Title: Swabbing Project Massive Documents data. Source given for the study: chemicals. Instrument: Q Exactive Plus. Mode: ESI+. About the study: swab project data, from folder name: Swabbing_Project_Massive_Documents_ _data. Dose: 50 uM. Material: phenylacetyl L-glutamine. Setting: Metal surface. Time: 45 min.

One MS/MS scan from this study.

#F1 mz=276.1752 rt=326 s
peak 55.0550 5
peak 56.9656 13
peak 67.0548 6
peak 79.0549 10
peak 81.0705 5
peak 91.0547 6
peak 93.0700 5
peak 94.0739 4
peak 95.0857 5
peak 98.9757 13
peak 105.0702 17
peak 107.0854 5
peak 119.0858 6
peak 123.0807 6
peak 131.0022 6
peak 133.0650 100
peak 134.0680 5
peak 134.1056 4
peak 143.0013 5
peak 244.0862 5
Tentative composition C20H22N+. This scan alone may not settle the call. Some main peaks are unassigned, so the spectrum may be mixed.
